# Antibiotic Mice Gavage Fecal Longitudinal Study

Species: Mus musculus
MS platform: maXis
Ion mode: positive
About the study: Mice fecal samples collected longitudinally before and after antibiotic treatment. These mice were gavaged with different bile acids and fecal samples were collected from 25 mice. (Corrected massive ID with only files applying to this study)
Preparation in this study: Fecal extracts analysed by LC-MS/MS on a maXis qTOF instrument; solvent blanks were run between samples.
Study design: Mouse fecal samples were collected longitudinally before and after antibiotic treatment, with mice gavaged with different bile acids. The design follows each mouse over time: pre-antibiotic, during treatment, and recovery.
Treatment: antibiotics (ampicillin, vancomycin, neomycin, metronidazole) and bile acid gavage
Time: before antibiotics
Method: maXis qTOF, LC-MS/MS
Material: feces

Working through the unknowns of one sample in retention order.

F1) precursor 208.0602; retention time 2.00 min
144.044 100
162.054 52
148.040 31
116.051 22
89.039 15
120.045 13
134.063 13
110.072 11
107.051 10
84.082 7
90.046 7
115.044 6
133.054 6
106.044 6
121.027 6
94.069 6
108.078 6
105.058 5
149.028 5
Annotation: Best ion formula, uncertain: C10H10NO4+. The call may need more than this one scan.
Peak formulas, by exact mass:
  89.039 = C7H5+ (loss of C3H5NO4)
  120.045 = C7H6NO+ (loss of C3H4O3)
  144.044 = C9H6NO+ (loss of CH2O2 + H2O)
  148.040 = C8H6NO2+ (loss of C2H4O2)
  162.054 = C9H8NO2+ (loss of CH2O2)
Ranked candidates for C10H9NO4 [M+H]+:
  2-(6-hydroxy-2-oxo-1,3-dihydroindol-3-yl)acetic acid, O=C(O)CC1C(=O)Nc2cc(O)ccc21 (12%)
  2-(5-hydroxy-2-oxo-1,3-dihydroindol-3-yl)acetic acid, O=C(O)CC1C(=O)Nc2ccc(O)cc21 (in silico) (5%)
  2-(7-hydroxy-2-oxo-1,3-dihydroindol-3-yl)acetic acid, O=C(O)CC1C(=O)Nc2c(O)cccc21 (3%)
  not listed (80%)

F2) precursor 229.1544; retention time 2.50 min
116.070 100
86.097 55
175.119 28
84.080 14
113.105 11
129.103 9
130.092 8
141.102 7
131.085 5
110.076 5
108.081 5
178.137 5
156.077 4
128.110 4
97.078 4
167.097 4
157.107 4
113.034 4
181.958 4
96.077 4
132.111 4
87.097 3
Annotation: Likely formula C11H20N2O3 ([M+H]+, ion C11H21N2O3+). Class: Carboxylic acids and derivatives.
Peak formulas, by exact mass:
  86.097 = C5H12N+ (loss of C6H9NO3)
  108.081 = C7H10N+ (loss of C4H11NO3)
  116.070 = C5H10NO2+ (loss of C6H11NO)
  129.103 = C6H13N2O+ (loss of C5H8O2)
  131.085 = C10H11+ (loss of CH10N2O3)
  141.102 = C7H13N2O+ (loss of C4H8O2)

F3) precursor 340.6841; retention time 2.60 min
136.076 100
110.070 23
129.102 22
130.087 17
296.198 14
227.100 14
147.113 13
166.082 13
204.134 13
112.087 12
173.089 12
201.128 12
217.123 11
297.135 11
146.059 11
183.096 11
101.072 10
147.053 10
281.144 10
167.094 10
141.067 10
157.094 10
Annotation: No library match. Formula: undetermined. Fragments with one fitting formula: 130.087 C6H12NO2+, 112.087 C5H10N3+, 101.072 C4H9N2O+.

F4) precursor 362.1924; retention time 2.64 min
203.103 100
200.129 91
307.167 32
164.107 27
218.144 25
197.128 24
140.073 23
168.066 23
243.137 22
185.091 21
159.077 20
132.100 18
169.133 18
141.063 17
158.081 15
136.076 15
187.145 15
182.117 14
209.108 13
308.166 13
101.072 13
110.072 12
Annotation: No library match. Formula: undetermined. Fragments with one fitting formula: 168.066 C8H10NO3+, 136.076 C8H10NO+.

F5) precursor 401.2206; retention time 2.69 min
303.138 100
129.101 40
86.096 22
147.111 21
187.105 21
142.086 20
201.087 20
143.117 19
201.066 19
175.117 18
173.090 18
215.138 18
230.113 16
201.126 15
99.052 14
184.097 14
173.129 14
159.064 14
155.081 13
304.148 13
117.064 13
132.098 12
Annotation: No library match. Formula: undetermined. Fragments with one fitting formula: 142.086 C7H12NO2+, 86.096 C5H12N+.

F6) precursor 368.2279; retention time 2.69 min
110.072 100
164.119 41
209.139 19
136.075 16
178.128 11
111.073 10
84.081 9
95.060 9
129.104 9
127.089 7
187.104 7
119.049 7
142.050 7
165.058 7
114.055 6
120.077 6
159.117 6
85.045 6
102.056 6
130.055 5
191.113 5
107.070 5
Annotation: Likely formula C17H29N5O4 ([M+H]+, ion C17H30N5O4+).
Peak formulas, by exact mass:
  84.081 = C5H10N+
  95.060 = C5H7N2+
  102.056 = C4H8NO2+
  107.070 = C4H11O3+
  114.055 = C5H8NO2+
  119.049 = C8H7O+
  120.077 = C3H10N3O2+
  136.075 = C8H10NO+
  142.050 = C6H8NO3+
  159.117 = C12H15+
  164.119 = C11H16O+•
  191.113 = C6H15N4O3+ (loss of C11H15NO)
  209.139 = C10H17N4O+ (loss of C7H13NO3)
Ranked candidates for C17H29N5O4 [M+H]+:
  CC(C)CC(NC(=O)C(NC(=O)C(N)Cc1cnc[nH]1)C(C)C)C(=O)O (19%)
  CCC(C)C(NC(=O)C(N)Cc1cnc[nH]1)C(=O)NC(C(=O)O)C(C)C (6%)
  CCC(C)C(NC(=O)C(NC(=O)C(N)Cc1cnc[nH]1)C(C)C)C(=O)O (5%)
  CCCC(NC(=O)C(N)Cc1cnc[nH]1)C(=O)NC(C(=O)O)C(C)CC (in silico) (3%)
  not listed (67%)

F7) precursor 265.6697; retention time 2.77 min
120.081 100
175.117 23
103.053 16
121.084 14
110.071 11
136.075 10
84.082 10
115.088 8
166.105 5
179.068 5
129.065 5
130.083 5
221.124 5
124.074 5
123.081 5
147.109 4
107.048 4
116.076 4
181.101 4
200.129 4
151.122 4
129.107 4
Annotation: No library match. Formula: undetermined.

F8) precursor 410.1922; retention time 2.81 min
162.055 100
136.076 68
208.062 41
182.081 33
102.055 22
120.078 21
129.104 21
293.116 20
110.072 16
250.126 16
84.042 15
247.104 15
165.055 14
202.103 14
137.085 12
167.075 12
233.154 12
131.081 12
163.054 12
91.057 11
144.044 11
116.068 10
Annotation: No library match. Formula: undetermined. Fragments with one fitting formula: 136.076 C8H10NO+, 131.081 C5H11N2O2+, 102.055 C4H8NO2+.

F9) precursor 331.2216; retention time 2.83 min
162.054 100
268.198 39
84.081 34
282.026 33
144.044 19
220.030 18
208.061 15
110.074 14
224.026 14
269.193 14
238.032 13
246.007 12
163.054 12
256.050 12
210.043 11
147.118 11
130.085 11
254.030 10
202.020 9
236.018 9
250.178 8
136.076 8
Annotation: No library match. Formula: undetermined. Fragments with one fitting formula: 84.081 C5H10N+.

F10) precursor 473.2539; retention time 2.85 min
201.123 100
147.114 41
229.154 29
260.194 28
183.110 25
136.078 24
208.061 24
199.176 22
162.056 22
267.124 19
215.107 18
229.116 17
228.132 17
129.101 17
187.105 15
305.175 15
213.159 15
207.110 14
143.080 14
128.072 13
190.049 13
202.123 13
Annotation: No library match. Formula: undetermined.

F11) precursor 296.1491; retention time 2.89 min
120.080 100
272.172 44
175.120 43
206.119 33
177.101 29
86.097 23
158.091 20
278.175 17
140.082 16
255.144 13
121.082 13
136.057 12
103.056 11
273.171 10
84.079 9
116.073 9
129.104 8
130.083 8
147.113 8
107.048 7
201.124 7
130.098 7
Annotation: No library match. Formula: undetermined. Fragments with one fitting formula: 120.080 C8H10N+, 86.097 C5H12N+.

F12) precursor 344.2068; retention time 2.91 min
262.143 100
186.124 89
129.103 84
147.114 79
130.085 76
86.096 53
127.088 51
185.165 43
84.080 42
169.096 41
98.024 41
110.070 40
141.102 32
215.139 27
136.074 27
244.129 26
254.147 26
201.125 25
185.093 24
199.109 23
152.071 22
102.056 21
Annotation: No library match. Formula: undetermined. Fragments with one fitting formula: 152.071 C8H10NO2+, 129.103 C6H13N2O+, 102.056 C4H8NO2+, 98.024 C4H4NO2+, 86.096 C5H12N+, 84.080 C5H10N+.

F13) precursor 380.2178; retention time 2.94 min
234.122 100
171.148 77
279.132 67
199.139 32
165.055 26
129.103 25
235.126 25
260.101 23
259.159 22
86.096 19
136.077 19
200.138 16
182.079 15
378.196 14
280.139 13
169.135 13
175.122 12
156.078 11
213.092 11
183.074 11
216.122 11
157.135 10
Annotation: Best ion formula, uncertain: C19H30N3O5+.

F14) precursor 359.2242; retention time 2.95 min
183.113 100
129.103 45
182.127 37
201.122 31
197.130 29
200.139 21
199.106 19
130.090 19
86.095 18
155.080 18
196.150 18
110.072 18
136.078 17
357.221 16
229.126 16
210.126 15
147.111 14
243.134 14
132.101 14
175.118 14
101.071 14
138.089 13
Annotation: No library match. Formula: undetermined. Fragments with one fitting formula: 129.103 C6H13N2O+, 101.071 C4H9N2O+.

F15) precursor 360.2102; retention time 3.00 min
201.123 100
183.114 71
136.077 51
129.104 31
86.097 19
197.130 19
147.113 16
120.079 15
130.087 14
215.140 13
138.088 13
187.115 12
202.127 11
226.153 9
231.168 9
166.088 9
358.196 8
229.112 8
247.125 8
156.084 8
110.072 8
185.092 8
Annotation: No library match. Formula: undetermined. Fragments with one fitting formula: 130.087 C6H12NO2+, 86.097 C5H12N+.
